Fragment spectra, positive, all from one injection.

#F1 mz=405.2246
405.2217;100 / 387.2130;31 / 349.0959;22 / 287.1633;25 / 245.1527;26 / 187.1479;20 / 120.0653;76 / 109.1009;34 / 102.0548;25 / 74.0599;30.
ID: Likely formula C23H32O6 ([M+H]+, ion C23H33O6+). This scan alone may not settle the call. (p = 0.83). tR 304 s.
Peak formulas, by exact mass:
- m/z 109.1009 C8H13+
- m/z 187.1479 C14H19+
- m/z 245.1527 C16H21O2+ (C7H12O4 lost)
- m/z 287.1633 C18H23O3+ (C5H10O3 lost)
- m/z 405.2217 C23H33O6+ precursor

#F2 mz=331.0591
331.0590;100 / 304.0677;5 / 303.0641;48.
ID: Ion formula probably C20H11O5+. (p = 0.78). tR 304 s.
Structure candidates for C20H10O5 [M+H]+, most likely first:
- O=C1C(O)=c2c(c3ccc(=O)c4c(O)ccc2c4-3)-c2cccc(O)c21: 0.25
- none of these: 0.75
Peak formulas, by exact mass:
- m/z 303.0641 C19H11O4+ (CO lost)
- m/z 331.0590 C20H11O5+ precursor

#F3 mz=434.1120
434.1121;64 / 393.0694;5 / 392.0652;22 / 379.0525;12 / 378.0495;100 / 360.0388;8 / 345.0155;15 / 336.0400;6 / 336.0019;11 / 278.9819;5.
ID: Mass differences fit C3H6 to 392.0652, C4H8 to 378.0495. Formula candidates: C17H26NO8P2+ (75% of fragment height). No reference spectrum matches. tR 305 s.

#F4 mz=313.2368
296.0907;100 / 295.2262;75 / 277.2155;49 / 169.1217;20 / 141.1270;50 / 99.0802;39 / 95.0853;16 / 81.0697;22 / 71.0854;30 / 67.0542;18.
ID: Likely formula C18H32O4 ([M+H]+, ion C18H33O4+). (p = 0.75). tR 305 s.
Peak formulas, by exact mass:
- m/z 67.0542 C5H7+
- m/z 71.0854 C5H11+
- m/z 81.0697 C6H9+
- m/z 95.0853 C7H11+
- m/z 99.0802 C6H11O+
- m/z 141.1270 C9H17O+ (C9H16O3 lost)
- m/z 169.1217 C10H17O2+ (C8H16O2 lost)
- m/z 277.2155 C18H29O2+ (2 H2O lost)
- m/z 295.2262 C18H31O3+ (H2O lost)

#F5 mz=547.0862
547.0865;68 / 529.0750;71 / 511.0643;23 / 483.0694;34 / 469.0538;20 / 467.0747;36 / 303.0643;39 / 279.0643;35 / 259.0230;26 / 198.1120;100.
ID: Likely formula C28H18O12 ([M+H]+, ion C28H19O12+). (p = 0.84). tR 305 s.
Peak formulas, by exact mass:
- m/z 259.0230 C13H7O6+
- m/z 279.0643 C17H11O4+
- m/z 303.0643 C19H11O4+
- m/z 467.0747 C27H15O8+ (CH4O4 lost)
- m/z 483.0694 C27H15O9+ (CH2O2 + H2O lost)
- m/z 511.0643 C28H15O10+ (2 H2O lost)
- m/z 529.0750 C28H17O11+ (H2O lost)
- m/z 547.0865 C28H19O12+ precursor

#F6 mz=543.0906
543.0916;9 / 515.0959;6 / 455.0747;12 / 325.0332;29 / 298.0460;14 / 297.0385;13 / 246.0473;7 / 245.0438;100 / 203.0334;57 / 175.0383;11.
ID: Likely formula C29H18O11 ([M+H]+, ion C29H19O11+). (p = 0.89). tR 307 s.
Peak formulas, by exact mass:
- m/z 175.0383 C10H7O3+
- m/z 203.0334 C11H7O4+
- m/z 245.0438 C13H9O5+
- m/z 297.0385 C16H9O6+
- m/z 298.0460 C16H10O6+•
- m/z 325.0332 C17H9O7+
- m/z 455.0747 C26H15O8+ (C3H4O3 lost)
- m/z 515.0959 C28H19O10+ (CO lost)
- m/z 543.0916 C29H19O11+ precursor

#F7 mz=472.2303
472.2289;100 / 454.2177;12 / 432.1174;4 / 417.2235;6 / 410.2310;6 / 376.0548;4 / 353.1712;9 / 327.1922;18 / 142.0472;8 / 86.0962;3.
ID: Likely formula C24H35NO7 ([M+Na]+, ion C24H35NNaO7+). (p = 0.87). tR 308 s.
Peak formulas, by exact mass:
- m/z 86.0962 C5H12N+
- m/z 142.0472 C4H9NNaO3+
- m/z 327.1922 C19H28NaO3+ (C5H7NO4 lost)
- m/z 353.1712 C20H26NaO4+ (C4H9NO3 lost)
- m/z 417.2235 C22H34NaO6+ (C2HNO lost)
- m/z 454.2177 C24H33NNaO6+ (H2O lost)
- m/z 472.2289 C24H35NNaO7+ precursor

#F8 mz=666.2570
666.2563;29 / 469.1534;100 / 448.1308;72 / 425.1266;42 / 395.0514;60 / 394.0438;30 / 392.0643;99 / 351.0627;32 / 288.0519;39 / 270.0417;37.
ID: Formula: undetermined. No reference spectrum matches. tR 308 s.

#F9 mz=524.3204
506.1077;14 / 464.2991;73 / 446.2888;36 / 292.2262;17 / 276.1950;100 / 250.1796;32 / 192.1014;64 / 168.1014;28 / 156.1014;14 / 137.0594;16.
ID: Ion formula probably C28H46NO8+. This ion alone may not settle the call. (p = 0.51). tR 309 s.
Peak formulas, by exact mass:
- m/z 137.0594 C8H9O2+
- m/z 156.1014 C8H14NO2+
- m/z 168.1014 C9H14NO2+
- m/z 192.1014 C11H14NO2+
- m/z 250.1796 C15H24NO2+
- m/z 276.1950 C17H26NO2+
- m/z 292.2262 C18H30NO2+
- m/z 446.2888 C26H40NO5+ (C2H6O3 lost)
- m/z 464.2991 C26H42NO6+ (C2H4O2 lost)

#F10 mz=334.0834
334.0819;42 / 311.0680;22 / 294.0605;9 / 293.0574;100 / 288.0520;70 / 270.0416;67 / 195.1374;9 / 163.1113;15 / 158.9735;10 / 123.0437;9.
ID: Fragments with one fitting formula: 163.1113 C11H15O+, 123.0437 C7H7O2+. Formula: undetermined. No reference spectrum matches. tR 310 s.

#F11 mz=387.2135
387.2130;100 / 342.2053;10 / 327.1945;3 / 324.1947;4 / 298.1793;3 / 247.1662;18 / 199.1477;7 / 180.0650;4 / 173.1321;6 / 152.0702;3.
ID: Likely formula C21H32O5 ([M+Na]+, ion C21H32NaO5+). (p = 0.75). tR 312 s.
Peak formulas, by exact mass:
- m/z 173.1321 C13H17+
- m/z 199.1477 C15H19+ (C6H13NaO5 lost)
- m/z 247.1662 C14H24NaO2+ (C7H8O3 lost)
- m/z 327.1945 C21H27O3+ (H5NaO2 lost)
- m/z 387.2130 C21H32NaO5+ precursor

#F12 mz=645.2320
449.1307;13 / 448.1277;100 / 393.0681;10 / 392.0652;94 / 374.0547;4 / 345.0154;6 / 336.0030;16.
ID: Ion formula probably C33H39O13+. The selected precursor is its M+2 isotope peak. tR 312 s.

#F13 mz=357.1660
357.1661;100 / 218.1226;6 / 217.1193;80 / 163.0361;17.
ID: Likely formula C19H26O5 ([M+Na]+, ion C19H26NaO5+). (p = 0.89). tR 313 s.
Peak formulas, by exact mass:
- m/z 163.0361 C7H8NaO3+ (C12H18O2 lost)
- m/z 217.1193 C12H18NaO2+ (C7H8O3 lost)
- m/z 357.1661 C19H26NaO5+ precursor

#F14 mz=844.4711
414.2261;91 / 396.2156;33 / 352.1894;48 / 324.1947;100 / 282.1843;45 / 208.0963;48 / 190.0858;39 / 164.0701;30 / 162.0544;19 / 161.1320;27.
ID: Ion formula probably C48H66N3O10+. This ion alone may not settle the call. (p = 0.73). tR 313 s.
Peak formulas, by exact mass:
- m/z 161.1320 C12H17+
- m/z 162.0544 C9H8NO2+
- m/z 164.0701 C9H10NO2+
- m/z 190.0858 C11H12NO2+
- m/z 208.0963 C11H14NO3+
- m/z 282.1843 C19H24NO+
- m/z 324.1947 C21H26NO2+
- m/z 352.1894 C22H26NO3+
- m/z 396.2156 C24H30NO4+
- m/z 414.2261 C24H32NO5+

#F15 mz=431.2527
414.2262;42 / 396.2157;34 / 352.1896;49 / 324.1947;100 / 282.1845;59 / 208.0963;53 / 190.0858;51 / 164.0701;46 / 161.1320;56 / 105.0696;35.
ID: Likely formula C24H31NO5 ([M+NH4]+, ion C24H35N2O5+). (p = 0.78). tR 313 s.
Peak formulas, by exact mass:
- m/z 105.0696 C8H9+
- m/z 161.1320 C12H17+
- m/z 164.0701 C9H10NO2+
- m/z 190.0858 C11H12NO2+
- m/z 208.0963 C11H14NO3+
- m/z 282.1845 C19H24NO+ (C5H11NO4 lost)
- m/z 324.1947 C21H26NO2+ (C3H9NO3 lost)
- m/z 352.1896 C22H26NO3+ (C2H9NO2 lost)
- m/z 396.2157 C24H30NO4+ (H2O + NH3 lost)
- m/z 414.2262 C24H32NO5+ (NH3 lost)

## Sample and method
Organism or sample type: Alternaria
Mass spectrometer: Q Exactive
Preparation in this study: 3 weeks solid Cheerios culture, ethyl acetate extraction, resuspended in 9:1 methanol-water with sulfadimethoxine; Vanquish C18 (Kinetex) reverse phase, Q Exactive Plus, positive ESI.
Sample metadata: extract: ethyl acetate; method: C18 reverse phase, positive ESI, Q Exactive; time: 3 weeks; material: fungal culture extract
Dataset: Chemical and Genetic Fungal Diversity
Accession: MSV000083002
